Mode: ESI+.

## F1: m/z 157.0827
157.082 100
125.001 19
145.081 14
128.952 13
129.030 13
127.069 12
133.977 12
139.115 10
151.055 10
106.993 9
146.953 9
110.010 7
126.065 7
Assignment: Ion formula probably C6H14NaO3+. This spectrum alone may not be enough to confirm it. tR 68 s.

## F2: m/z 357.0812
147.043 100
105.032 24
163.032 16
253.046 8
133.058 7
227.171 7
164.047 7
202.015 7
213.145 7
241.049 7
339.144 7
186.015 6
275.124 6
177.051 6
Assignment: [M+H]+ of C15H16O10, probably Coumaroyl + C6H9O8, O=C(C=Cc1ccc(O)cc1)OC(C(=O)O)C(O)C(O)C(O)C(=O)O. A better scan would help confirm this. (p = 0.75). tR 78 s.
Chance of each structure for C15H16O10 [M+H]+: Coumaroyl + C6H9O8, O=C(C=Cc1ccc(O)cc1)OC(C(=O)O)C(O)C(O)C(O)C(=O)O 0.75; not listed 0.25
Annotated peaks: m/z 105.032 C7H5O+; m/z 147.043 C9H7O2+ coumaroyl acylium; m/z 241.049 C14H9O4+ (loss of CH8O6)

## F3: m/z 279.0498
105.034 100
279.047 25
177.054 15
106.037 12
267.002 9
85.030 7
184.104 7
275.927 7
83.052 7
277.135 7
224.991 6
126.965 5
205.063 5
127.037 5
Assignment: Ion formula probably C13H11O7+. This ion alone may not settle the call. (p = 0.71). tR 85 s.
Annotated peaks: m/z 105.034 C7H5O+ (loss of C6H6O6); m/z 127.037 C6H7O3+ (loss of C7H4O4); m/z 177.054 C10H9O3+ (loss of C3H2O4); m/z 279.047 C13H11O7+ (precursor)

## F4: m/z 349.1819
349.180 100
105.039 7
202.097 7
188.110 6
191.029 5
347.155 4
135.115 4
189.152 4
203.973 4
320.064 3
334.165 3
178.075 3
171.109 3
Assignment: Ion formula C14H30NaO8+; adduct and structure open. This ion alone may not settle the call. tR 99 s.

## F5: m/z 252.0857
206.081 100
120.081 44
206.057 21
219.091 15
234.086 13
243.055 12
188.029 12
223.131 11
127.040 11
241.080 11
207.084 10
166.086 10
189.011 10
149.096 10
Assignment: Ion formula probably C12H14NO5+. (p = 0.81). tR 119 s.
Chance of each structure for C12H13NO5 [M+H]+: n-carboxyacetyl-d-phenylalanine, O=C(O)CC(=O)NC(Cc1ccccc1)C(=O)O 0.09; O=C(CO)C(=O)NC(Cc1ccccc1)C(=O)O (in silico) 0.04; not listed 0.87
Annotated peaks: m/z 120.081 C8H10N+ (loss of C4H4O5); m/z 127.040 C6H7O3+ (loss of C6H7NO2); m/z 149.096 C10H13O+ (loss of C2HNO4); m/z 166.086 C9H12NO2+ (loss of C3H2O3); m/z 206.081 C11H12NO3+ (loss of CH2O2)

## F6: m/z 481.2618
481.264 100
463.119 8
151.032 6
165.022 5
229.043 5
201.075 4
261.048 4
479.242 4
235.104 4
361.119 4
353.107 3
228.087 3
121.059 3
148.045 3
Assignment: Ion formula probably C20H42NaO11+. This ion alone may not settle the call. tR 127 s.

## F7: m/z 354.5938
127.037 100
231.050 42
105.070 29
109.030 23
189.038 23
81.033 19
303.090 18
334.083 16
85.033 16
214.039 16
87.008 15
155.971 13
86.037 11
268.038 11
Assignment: No annotation. tR 155 s.

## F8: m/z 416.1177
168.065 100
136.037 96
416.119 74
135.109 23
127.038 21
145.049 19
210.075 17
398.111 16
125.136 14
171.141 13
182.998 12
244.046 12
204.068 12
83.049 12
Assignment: Ion C17H22NO11+, likely [M+H]+ of C17H21NO11; structure open. A better scan would help confirm this. (p = 0.92). tR 158 s.
Annotated peaks: m/z 83.049 C5H7O+; m/z 127.038 C6H7O3+; m/z 145.049 C6H9O4+; m/z 168.065 C8H10NO3+; m/z 210.075 C10H12NO4+; m/z 244.046 C9H10NO7+ (loss of C8H12O4); m/z 416.119 C17H22NO11+ (precursor)

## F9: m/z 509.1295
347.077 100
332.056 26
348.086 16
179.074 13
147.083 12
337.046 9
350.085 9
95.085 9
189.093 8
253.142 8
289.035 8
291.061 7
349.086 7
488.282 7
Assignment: Ion C23H25O13+, likely [M+H]+ of C23H24O13; structure open. (p = 0.73). tR 163 s.
Annotated peaks: m/z 95.085 C7H11+; m/z 289.035 C14H9O7+; m/z 347.077 C17H15O8+ (loss of C6H10O5)

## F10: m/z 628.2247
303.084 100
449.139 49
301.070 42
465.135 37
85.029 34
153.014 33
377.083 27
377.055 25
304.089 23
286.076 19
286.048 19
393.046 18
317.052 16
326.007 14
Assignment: Ion C28H38NO15+, likely [M+NH4]+ of C28H34O15; structure open. (p = 0.79). tR 168 s.
Annotated peaks: m/z 85.029 C4H5O2+; m/z 286.076 C8H16NO10+; m/z 301.070 C16H13O6+; m/z 303.084 C16H15O6+; m/z 377.055 C10H17O15+; m/z 377.083 C18H17O9+; m/z 393.046 C17H13O11+; m/z 449.139 C22H25O10+ (loss of C6H13NO5); m/z 465.135 C22H25O11+ (loss of C6H13NO4)

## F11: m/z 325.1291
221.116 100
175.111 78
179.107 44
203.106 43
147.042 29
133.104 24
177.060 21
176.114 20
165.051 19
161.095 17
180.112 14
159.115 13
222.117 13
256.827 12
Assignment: Formula candidates: C17H17N4O3+, score 0.24. tR 171 s.

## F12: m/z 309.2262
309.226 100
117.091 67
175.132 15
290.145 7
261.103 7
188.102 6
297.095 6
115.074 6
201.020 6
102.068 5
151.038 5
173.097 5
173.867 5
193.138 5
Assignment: Ion C15H33O6+, likely [M+H]+ of C15H32O6; structure open. A better scan would help confirm this. (p = 0.75). tR 180 s.
Chance of each structure for C15H32O6 [M+H]+: PPG (5), CC(O)COC(C)COC(C)COC(C)COC(C)CO 0.22; CC(O)COC(C)COCC(C)OCC(C)OCC(C)O 0.03; not listed 0.75
Annotated peaks: m/z 115.074 C6H11O2+ (loss of C9H22O4); m/z 117.091 C6H13O2+ (loss of C9H20O4); m/z 175.132 C9H19O3+ (loss of C6H14O3); m/z 309.226 C15H33O6+ (precursor)

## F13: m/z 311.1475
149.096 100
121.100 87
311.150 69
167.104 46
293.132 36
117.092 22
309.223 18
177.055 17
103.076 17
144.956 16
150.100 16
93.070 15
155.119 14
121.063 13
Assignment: Ion formula probably C16H23O6+. tR 187 s.

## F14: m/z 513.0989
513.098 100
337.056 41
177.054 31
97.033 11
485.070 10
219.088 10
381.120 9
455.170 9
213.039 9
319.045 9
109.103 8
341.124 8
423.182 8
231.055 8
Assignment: Ion formula probably C23H22NaO12+. tR 190 s.

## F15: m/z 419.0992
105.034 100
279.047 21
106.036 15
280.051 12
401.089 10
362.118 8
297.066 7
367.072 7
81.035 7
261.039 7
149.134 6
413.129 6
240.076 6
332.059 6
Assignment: Ion formula C20H19O10+; adduct and structure open. A better scan would help confirm this. (p = 0.97). tR 195 s.
Annotated peaks: m/z 105.034 C7H5O+; m/z 261.039 C13H9O6+ (loss of C7H10O4); m/z 279.047 C13H11O7+ (loss of C7H8O3); m/z 401.089 C20H17O9+ (loss of H2O)

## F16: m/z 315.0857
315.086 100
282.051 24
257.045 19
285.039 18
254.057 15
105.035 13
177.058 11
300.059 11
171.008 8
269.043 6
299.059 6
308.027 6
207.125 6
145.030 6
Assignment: Ion C17H15O6+, likely [M+H]+ of C17H14O6; structure open. (p = 0.83). tR 201 s.
Chance of each structure for C17H14O6 [M+H]+: Flavone + 2O + 2MeO, COc1c(-c2ccccc2)oc2c(OC)c(O)cc(O)c2c1=O 0.14; 5,7-Dihydroxy-3,6-dimethoxyflavone, COc1c(O)cc2oc(-c3ccccc3)c(OC)c(=O)c2c1O 0.09; 6,7-dihydroxy-2,5-dimethoxy-3-phenylchromen-4-one, COc1oc2cc(O)c(O)c(OC)c2c(=O)c1-c1ccccc1 0.05; Gnaphaliin b, COc1cc(O)c2c(=O)c(O)c(-c3ccccc3)oc2c1OC 0.04; not listed 0.68
Annotated peaks: m/z 257.045 C14H9O5+ (loss of C3H6O); m/z 269.043 C15H9O5+ (loss of C2H6O); m/z 285.039 C15H9O6+ (loss of C2H6); m/z 315.086 C17H15O6+ (precursor)

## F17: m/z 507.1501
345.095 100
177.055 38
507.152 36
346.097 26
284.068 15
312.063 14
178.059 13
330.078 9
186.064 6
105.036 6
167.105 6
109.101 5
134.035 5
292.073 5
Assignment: Ion C24H27O12+, likely [M+H]+ of C24H26O12; structure open. (p = 0.81). tR 207 s.
Annotated peaks: m/z 109.101 C8H13+; m/z 167.105 C10H15O2+; m/z 177.055 C10H9O3+; m/z 345.095 C18H17O7+ (loss of C6H10O5); m/z 507.152 C24H27O12+ (precursor)

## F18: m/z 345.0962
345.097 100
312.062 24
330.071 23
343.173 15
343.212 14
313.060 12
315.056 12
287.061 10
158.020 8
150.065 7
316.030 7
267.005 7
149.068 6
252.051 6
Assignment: Ion C18H17O7+, likely [M+H]+ of C18H16O7; structure open. tR 210 s.

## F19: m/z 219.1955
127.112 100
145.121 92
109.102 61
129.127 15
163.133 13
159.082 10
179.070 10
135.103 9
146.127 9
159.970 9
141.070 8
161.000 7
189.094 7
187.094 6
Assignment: Ion formula probably C12H27O3+. (p = 0.50). tR 219 s.
Annotated peaks: m/z 109.102 C8H13+ (loss of C4H14O3); m/z 129.127 C8H17O+ (loss of C4H10O2); m/z 135.103 C6H15O3+ (loss of C6H12); m/z 145.121 C8H17O2+ (loss of C4H10O); m/z 163.133 C8H19O3+ (loss of C4H8)

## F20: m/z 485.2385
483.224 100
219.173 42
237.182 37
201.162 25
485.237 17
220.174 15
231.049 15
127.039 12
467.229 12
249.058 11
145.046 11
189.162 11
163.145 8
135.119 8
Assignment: Ion formula probably C24H37O10+. (p = 0.59). tR 226 s.
Annotated peaks: m/z 127.039 C6H7O3+; m/z 189.162 C14H21+; m/z 201.162 C15H21+; m/z 219.173 C15H23O+; m/z 231.049 C9H11O7+; m/z 237.182 C15H25O2+; m/z 249.058 C9H13O8+; m/z 467.229 C24H35O9+ (loss of H2O); m/z 485.237 C24H37O10+ (precursor)

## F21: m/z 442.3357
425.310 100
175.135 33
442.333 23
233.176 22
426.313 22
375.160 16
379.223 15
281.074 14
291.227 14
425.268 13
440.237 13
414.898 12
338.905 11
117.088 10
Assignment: Ion formula C21H48NO8+; adduct and structure open. Class: Organooxygen compounds. A better scan would help confirm this. (p = 0.97). tR 256 s.
Annotated peaks: m/z 425.310 C21H45O8+ (loss of NH3); m/z 442.333 C21H48NO8+ (precursor)

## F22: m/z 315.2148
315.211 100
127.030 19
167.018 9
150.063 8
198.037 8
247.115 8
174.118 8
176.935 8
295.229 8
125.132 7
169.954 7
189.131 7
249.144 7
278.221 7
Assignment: Ion formula C15H32NaO5+; adduct and structure open. This ion alone may not settle the call. tR 270 s.

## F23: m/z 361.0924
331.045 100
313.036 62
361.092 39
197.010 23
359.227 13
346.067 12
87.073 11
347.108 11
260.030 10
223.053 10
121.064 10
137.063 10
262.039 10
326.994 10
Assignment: Ion C18H17O8+, likely [M+H]+ of C18H16O8; structure open. (p = 0.89). tR 271 s.
Chance of each structure for C18H16O8 [M+H]+: Sideritoflavone, COc1c(OC)c(O)c2c(=O)cc(-c3ccc(O)c(O)c3)oc2c1OC 0.27; not listed 0.73
Annotated peaks: m/z 121.064 C8H9O+; m/z 331.045 C16H11O8+ (loss of C2H6); m/z 361.092 C18H17O8+ (precursor)

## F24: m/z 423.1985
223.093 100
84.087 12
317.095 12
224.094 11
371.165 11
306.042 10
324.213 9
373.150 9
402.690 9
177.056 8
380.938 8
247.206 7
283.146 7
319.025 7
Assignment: Ion C20H32NaO8+, likely [2M+Na]+ of C10H16O4; structure open. This ion alone may not settle the call. (p = 0.83). tR 276 s.
Annotated peaks: m/z 223.093 C10H16NaO4+; m/z 247.206 C17H27O+ (loss of C3H5NaO7); m/z 371.165 C16H28NaO8+ (loss of C4H4)

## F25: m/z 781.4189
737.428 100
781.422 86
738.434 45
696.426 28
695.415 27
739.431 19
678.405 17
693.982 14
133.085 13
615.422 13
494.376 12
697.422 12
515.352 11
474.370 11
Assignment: Neutral losses: CO2 to 737.428, C3H2O3 to 695.415. tR 287 s.

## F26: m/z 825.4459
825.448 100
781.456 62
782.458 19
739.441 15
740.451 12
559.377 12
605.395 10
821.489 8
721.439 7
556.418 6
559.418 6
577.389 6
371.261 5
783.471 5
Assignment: Neutral losses: CO2 to 781.456, C3H2O3 to 739.441. tR 290 s.

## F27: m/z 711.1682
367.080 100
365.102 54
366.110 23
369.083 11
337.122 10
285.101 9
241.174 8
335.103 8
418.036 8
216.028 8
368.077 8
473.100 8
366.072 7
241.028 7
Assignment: Ion formula probably C36H32NaO14+. A better scan would help confirm this. (p = 0.81). tR 295 s.

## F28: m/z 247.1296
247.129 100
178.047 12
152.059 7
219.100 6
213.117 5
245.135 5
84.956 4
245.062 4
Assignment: Ion formula C13H20NaO3+; adduct and structure open. This ion alone may not settle the call. tR 303 s.

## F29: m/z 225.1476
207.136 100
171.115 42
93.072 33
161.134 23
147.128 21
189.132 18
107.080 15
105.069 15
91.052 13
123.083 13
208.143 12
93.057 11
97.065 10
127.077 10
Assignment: Ion formula probably C13H21O3+. (p = 0.86). tR 303 s.
Annotated peaks: m/z 97.065 C6H9O+ (loss of C7H12O2); m/z 105.069 C8H9+ (loss of C5H12O3); m/z 171.115 C13H15+ (loss of 3 H2O); m/z 207.136 C13H19O2+ (loss of H2O)

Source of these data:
Species: Citrus sinensis
Acquired on: maXis 4G
Material: leaf
Extract: ethanol (100%)
Data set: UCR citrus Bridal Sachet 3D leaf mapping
